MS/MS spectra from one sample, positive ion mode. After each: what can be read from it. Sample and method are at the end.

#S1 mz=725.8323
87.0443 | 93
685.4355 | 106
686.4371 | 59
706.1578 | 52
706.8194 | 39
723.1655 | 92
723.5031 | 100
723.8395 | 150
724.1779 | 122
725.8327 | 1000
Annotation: By mass alone: 87.0443 C4H7O2+. Formula: undetermined. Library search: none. tR 10.7 min.

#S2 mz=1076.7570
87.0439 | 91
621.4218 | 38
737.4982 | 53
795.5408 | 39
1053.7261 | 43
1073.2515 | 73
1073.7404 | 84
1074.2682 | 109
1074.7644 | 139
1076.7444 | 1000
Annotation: By mass alone: 87.0439 C4H7O2+. Formula: undetermined. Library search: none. tR 10.8 min.

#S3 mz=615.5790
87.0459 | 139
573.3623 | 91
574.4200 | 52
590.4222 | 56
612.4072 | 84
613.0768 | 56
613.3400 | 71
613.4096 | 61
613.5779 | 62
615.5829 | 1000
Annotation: Ion formula probably C38H76N2NaO2+. Another ion of the same compound would help confirm this. tR 10.8 min.

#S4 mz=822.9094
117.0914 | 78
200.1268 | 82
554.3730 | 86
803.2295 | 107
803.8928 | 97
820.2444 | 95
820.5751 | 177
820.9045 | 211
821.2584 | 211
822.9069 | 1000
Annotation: By mass alone: 117.0914 C6H13O2+. Formula: undetermined. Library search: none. tR 10.9 min.

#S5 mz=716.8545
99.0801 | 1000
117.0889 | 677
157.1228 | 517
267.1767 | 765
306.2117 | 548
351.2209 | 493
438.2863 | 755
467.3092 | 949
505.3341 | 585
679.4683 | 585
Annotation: By mass alone: 157.1228 C9H17O2+. Formula: undetermined. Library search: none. tR 10.9 min.

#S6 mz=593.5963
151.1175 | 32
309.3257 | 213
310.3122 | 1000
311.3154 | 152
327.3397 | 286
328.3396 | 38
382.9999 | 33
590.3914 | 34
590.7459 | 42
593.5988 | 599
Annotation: The ion is C38H77N2O2+. This scan alone may not settle the call. tR 10.9 min.

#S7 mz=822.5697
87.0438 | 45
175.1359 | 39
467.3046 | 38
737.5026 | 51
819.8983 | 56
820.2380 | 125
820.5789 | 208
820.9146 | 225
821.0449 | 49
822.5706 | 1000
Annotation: By mass alone: 87.0438 C4H7O2+. Formula: undetermined. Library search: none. tR 10.9 min.

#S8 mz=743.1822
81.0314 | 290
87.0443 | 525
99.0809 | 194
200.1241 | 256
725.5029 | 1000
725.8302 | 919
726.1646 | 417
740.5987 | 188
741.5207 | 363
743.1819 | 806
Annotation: By mass alone: 99.0809 C6H11O+, 87.0443 C4H7O2+. Formula: undetermined. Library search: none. tR 10.9 min.

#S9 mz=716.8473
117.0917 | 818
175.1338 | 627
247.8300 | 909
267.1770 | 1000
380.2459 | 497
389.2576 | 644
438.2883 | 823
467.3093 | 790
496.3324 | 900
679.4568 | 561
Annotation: By mass alone: 117.0917 C6H13O2+. Formula: undetermined. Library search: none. tR 10.9 min.

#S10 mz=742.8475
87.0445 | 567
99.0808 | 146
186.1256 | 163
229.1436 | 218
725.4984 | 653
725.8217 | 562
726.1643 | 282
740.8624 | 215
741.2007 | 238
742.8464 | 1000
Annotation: Precursor loses NH3 to 725.8217. By mass alone: 99.0808 C6H11O+, 87.0445 C4H7O2+. Formula: undetermined. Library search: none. tR 11.0 min.

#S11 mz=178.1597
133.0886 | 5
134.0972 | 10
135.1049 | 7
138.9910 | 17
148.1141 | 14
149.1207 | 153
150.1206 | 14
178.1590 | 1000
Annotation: C12H20N+; most likely C12H19N as [M+H]+. No structure assigned. This scan alone may not settle the call. Confidence 0.90. tR 11.0 min.
Annotated peaks: 178.1590: precursor | 149.1207: C10H15N+• | 134.0972: C9H12N+ loss of C3H8
Candidates, with the chance of each: 4-methyl-2,6-dipropylpyridine, CCCc1cc(C)cc(CCC)n1 as [M+H]+ 9% | triethyl(phenyl)azanium, CC[N+](CC)(CC)c1ccccc1 as [M]+ 3% | N,N,4-triethylaniline, CCc1ccc(N(CC)CC)cc1 as [M+H]+ 3% | something else 85%

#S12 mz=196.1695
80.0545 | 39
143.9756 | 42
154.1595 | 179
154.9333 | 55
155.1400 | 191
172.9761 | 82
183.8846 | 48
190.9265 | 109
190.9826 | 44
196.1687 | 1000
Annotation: Ion formula probably C12H22NO+. tR 11.1 min.

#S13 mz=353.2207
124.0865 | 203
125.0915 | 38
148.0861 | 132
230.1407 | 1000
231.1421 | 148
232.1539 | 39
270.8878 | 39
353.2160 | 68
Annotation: By mass alone: 148.0861 C8H10N3+, 124.0865 C6H10N3+. Formula: undetermined. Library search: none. tR 11.1 min.

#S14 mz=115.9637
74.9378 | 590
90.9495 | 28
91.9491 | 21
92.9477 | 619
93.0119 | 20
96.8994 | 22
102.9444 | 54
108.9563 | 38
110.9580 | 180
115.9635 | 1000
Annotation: Reads as inorganic or metal-containing ion. Confidence 0.80. tR 11.1 min.

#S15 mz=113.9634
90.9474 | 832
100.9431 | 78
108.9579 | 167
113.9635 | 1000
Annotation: Reads as inorganic or metal-containing ion. Confidence 0.80. tR 11.1 min.

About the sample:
Species: Homo sapiens
Instrument: maXis
Preparation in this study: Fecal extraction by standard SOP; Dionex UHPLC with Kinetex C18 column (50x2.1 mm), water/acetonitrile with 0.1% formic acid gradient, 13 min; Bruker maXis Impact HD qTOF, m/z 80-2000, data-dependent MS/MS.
Run details: material: feces
Project: Danone fermentation study
Repository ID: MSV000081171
